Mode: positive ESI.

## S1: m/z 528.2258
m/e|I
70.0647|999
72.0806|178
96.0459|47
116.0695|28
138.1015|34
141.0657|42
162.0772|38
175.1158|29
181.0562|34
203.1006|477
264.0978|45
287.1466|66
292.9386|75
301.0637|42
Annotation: Likely formula C22H33N5O10 ([M+H]+, ion C22H34N5O10+). (p = 0.79). Eluted at 49 s.
Fragment ions: 70.0647 = C4H8N+; 72.0806 = C4H10N+; 96.0459 = C5H6NO+; 141.0657 = C6H9N2O2+; 264.0978 = C12H14N3O4+
Ranked candidates for C22H33N5O10 [M+H]+: 0.15 CC(C)C(NC(=O)C(CC(=O)O)NC(=O)C1CCC(=O)N1)C(=O)N1CCCC1C(=O)NC(CO)C(=O)O (in silico); 0.85 something else

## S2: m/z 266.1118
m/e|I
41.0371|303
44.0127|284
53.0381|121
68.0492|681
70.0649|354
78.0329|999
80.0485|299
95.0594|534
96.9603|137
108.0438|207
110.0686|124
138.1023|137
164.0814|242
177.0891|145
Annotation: Likely formula C12H15N3O4 ([M+H]+, ion C12H16N3O4+). (p = 0.89). Eluted at 50 s.
Fragment ions: 41.0371 = C3H5+; 44.0127 = CH2NO+; 53.0381 = C4H5+; 68.0492 = C4H6N+ loss of C8H10N2O4; 70.0649 = C4H8N+ loss of C8H8N2O4; 78.0329 = C5H4N+ loss of C7H12N2O4; 80.0485 = C5H6N+ loss of C7H10N2O4; 95.0594 = C5H7N2+ loss of C7H9NO4; 108.0438 = C6H6NO+ loss of C6H10N2O3; 138.1023 = C7H12N3+ loss of C5H4O4; 164.0814 = C8H10N3O+ loss of C4H6O3
Ranked candidates for C12H15N3O4 [M+H]+: 0.10 CC#Cc1cn(C2CC(O)C(CO)O2)c(=O)nc1N; 0.90 something else

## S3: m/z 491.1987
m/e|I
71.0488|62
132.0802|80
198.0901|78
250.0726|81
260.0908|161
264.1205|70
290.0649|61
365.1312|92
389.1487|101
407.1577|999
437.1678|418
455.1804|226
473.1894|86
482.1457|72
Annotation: Losses from the precursor: 2 H2O to 455.1804, 3 H2O to 437.1678. Ranked ion formulas (unconfirmed): C19H31N4O11+ (96% of fragment height). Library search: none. Eluted at 57 s.

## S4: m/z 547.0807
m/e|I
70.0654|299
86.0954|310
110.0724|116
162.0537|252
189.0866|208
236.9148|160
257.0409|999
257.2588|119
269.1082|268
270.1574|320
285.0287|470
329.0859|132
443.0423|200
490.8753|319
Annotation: Low-mass fragments fit 86.0954 C5H12N+, 70.0654 C4H8N+. Possible markers: 86.0954 (leucine or isoleucine immonium), 70.0654 (proline immonium). No formula scored well. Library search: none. Eluted at 61 s.

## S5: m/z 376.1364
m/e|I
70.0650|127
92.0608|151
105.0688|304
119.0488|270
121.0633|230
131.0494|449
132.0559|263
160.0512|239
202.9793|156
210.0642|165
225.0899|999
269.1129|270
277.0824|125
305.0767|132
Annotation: Likely formula C19H18O7 ([M+NH4]+, ion C19H22NO7+). (p = 0.82). Eluted at 67 s.
Fragment ions: 105.0688 = C8H9+; 119.0488 = C8H7O+; 121.0633 = C8H9O+; 131.0494 = C9H7O+; 225.0899 = C15H13O2+ loss of C4H9NO5; 277.0824 = C18H13O3+ loss of CH9NO4; 305.0767 = C19H13O4+ loss of H9NO3

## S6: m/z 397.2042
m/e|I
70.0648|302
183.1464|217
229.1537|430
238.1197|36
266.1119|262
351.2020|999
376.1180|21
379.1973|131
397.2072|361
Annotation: Likely formula C18H28N4O6 ([M+H]+, ion C18H29N4O6+). Likely class: Polypeptides. (p = 0.86). Eluted at 73 s.
Fragment ions: 70.0648 = C4H8N+; 229.1537 = C11H21N2O3+ loss of C7H8N2O3; 266.1119 = C12H16N3O4+ loss of C6H13NO2; 351.2020 = C17H27N4O4+ loss of CH2O2; 379.1973 = C18H27N4O5+ loss of H2O; 397.2072 = precursor
Ranked candidates for C18H28N4O6 [M+H]+: 0.11 CCC(C)C(NC(=O)C1CCCN1C(=O)CNC(=O)C1CCC(=O)N1)C(=O)O (in silico); 0.03 CC(C)CC(NC(=O)C1CCCN1C(=O)CNC(=O)C1CCC(=O)N1)C(=O)O (in silico); 0.86 something else

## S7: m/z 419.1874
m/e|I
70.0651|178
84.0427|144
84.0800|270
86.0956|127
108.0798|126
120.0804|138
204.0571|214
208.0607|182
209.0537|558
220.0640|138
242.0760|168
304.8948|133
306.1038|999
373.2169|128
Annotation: Likely formula C18H28N4O6 ([M+Na]+, ion C18H28N4NaO6+). Likely class: Polypeptides. This ion alone may not settle the call. (p = 0.84). Eluted at 74 s.
Fragment ions: 70.0651 = C4H8N+; 84.0800 = C5H10N+; 86.0956 = C5H12N+; 120.0804 = C8H10N+; 208.0607 = C10H10NO4+; 306.1038 = C12H17N3NaO5+ loss of C6H11NO

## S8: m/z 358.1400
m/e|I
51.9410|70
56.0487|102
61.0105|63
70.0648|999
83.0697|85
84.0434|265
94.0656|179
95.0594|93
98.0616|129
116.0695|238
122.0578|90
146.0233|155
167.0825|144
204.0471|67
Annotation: Low-mass fragments fit 116.0695 C5H10NO2+, 98.0616 C5H8NO+, 94.0656 C6H8N+, 70.0648 C4H8N+, 56.0487 C3H6N+. Possible markers: 70.0648 (proline immonium). No formula scored well. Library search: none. Eluted at 77 s.

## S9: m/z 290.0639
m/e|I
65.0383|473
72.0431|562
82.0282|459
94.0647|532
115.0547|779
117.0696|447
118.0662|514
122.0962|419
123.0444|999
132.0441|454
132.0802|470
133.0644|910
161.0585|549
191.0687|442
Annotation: Best ion formula, uncertain: C14H12NO6+. This scan alone may not settle the call. (p = 0.79). Eluted at 92 s.
Fragment ions: 65.0383 = C5H5+; 72.0431 = C3H6NO+; 82.0282 = C4H4NO+; 94.0647 = C6H8N+ loss of C8H4O6; 115.0547 = C9H7+ loss of C5H5NO6; 117.0696 = C9H9+ loss of C5H3NO6; 118.0662 = C8H8N+ loss of C6H4O6; 123.0444 = C7H7O2+ loss of C7H5NO4; 132.0441 = C8H6NO+ loss of C6H6O5; 133.0644 = C9H9O+ loss of C5H3NO5; 161.0585 = C10H9O2+ loss of C4H3NO4; 191.0687 = C11H11O3+ loss of C3HNO3
Ranked candidates for C14H11NO6 [M+H]+: 0.10 Cc1c(O)c2c(c3c1OC(C)(O)C3=O)C(=O)C=C(N)C2=O; 0.90 something else

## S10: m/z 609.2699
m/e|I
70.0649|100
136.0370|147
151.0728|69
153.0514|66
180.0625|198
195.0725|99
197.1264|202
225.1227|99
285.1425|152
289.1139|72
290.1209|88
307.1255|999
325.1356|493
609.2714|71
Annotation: Likely formula C26H42N4O11 ([M+Na]+, ion C26H42N4NaO11+). This ion alone may not settle the call. (p = 0.84). Eluted at 97 s.
Fragment ions: 70.0649 = C4H8N+; 609.2714 = precursor

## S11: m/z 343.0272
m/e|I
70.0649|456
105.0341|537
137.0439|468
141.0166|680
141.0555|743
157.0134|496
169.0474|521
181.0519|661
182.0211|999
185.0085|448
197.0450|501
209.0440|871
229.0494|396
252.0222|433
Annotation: Best ion formula, uncertain: C17H12ClN2O2S+. This scan alone may not settle the call. Eluted at 101 s.

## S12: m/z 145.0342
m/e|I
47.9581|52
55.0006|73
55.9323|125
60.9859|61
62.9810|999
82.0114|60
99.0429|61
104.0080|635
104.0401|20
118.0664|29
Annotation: Likely inorganic or metal-containing ion. This scan alone may not settle the call. (p = 0.62). Eluted at 114 s.

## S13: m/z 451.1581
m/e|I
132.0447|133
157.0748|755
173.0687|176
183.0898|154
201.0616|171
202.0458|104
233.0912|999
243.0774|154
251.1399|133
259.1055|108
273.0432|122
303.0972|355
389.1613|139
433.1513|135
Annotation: Likely formula C23H22N4O6 ([M+H]+, ion C23H23N4O6+). This scan alone may not settle the call. (p = 0.71). Eluted at 120 s.
Fragment ions: 132.0447 = C8H6NO+; 157.0748 = C10H9N2+; 173.0687 = C10H9N2O+; 183.0898 = C12H11N2+; 201.0616 = C6H9N4O4+; 202.0458 = C6H8N3O5+; 233.0912 = C12H13N2O3+; 389.1613 = C22H21N4O3+ loss of CH2O3; 433.1513 = C23H21N4O5+ loss of H2O

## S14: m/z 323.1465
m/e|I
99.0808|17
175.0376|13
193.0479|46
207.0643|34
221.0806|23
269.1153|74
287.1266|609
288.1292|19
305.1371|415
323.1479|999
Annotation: Likely formula C17H22O6 ([M+H]+, ion C17H23O6+). (p = 0.87). Eluted at 126 s.
Fragment ions: 193.0479 = C10H9O4+ loss of C7H14O2; 207.0643 = C11H11O4+ loss of C6H12O2; 269.1153 = C17H17O3+ loss of 3 H2O; 287.1266 = C17H19O4+ loss of 2 H2O; 305.1371 = C17H21O5+ loss of H2O; 323.1479 = precursor

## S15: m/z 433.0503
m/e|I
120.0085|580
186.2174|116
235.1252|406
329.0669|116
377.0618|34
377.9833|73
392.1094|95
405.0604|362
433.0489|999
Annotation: Best ion formula, uncertain: C21H14NaO9+. This ion alone may not settle the call. Eluted at 136 s.

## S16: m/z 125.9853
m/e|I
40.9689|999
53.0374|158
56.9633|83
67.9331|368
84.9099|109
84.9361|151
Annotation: Likely inorganic or metal-containing ion. (p = 0.80). Eluted at 138 s.

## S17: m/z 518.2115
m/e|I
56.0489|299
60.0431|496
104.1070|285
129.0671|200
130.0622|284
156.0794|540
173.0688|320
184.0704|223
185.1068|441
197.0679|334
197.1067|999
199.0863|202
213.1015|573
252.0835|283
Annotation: Best ion formula, uncertain: C28H33NNaO7+. This ion alone may not settle the call. (p = 0.87). Eluted at 155 s.
Fragment ions: 56.0489 = C3H6N+; 60.0431 = C2H6NO+; 104.1070 = C5H14NO+; 130.0622 = C7H9NNa+

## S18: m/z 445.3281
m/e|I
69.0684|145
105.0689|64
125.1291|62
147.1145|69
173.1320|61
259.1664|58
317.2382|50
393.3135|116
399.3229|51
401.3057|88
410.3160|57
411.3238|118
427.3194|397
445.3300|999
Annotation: Best ion formula, uncertain: C28H45O4+. (p = 0.53). Eluted at 165 s.
Fragment ions: 69.0684 = C5H9+; 105.0689 = C8H9+; 147.1145 = C11H15+; 173.1320 = C13H17+; 259.1664 = C17H23O2+ loss of C11H22O2; 399.3229 = C27H43O2+ loss of CH2O2; 401.3057 = C26H41O3+ loss of C2H4O; 427.3194 = C28H43O3+ loss of H2O; 445.3300 = precursor
Ranked candidates for C28H44O4 [M+H]+: 0.15 3beta,5alpha,9alpha-trihydroxyergosta-7,22-dien-6-one, CC(C)C(C)C=CC(C)C1CCC2C3=CC(=O)C4(O)CC(O)CCC4(C)C3(O)CCC21C; 0.85 something else

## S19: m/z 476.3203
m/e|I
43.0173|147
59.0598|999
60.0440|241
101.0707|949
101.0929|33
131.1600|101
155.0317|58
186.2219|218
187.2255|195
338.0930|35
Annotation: Low-mass fragments fit 101.0707 C4H9N2O+, 60.0440 C2H6NO+, 59.0598 C2H7N2+, 43.0173 C2H3O+. No formula scored well. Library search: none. Eluted at 186 s.

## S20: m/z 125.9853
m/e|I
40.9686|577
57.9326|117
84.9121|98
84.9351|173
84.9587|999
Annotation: Likely inorganic or metal-containing ion. (p = 0.80). Eluted at 190 s.

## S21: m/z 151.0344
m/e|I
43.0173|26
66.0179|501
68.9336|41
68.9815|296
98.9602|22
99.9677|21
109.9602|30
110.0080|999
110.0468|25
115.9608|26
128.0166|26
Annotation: Ranked ion formulas (unconfirmed): C3H7N2O5+ (49% of fragment height). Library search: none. Eluted at 191 s.

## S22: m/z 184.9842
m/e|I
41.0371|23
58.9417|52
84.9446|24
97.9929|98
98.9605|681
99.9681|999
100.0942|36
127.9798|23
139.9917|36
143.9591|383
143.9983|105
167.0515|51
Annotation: Likely inorganic or metal-containing ion. (p = 0.80). Eluted at 192 s.

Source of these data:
Source: Penicillium atrosanguineum
MS platform: 6545 Q-TOF LC/MS
Study design: Wild type Penicillium species were grown on different media to find what triggers production of the pigment phoenicin. Runs cover several media for P. atrosanguineum, and CY30 versus CY90 media for four species.
Preparation in this study: Cultures grown 11 days at 25 C, extracted with methanol or diluted in acetonitrile, analysed by LC-MS on an Agilent 6545 Q-TOF.
Time: 11 days
Strain: 34669
Medium: PDB MP
Extract: methanol 1:1
Genotype: wild type
Study: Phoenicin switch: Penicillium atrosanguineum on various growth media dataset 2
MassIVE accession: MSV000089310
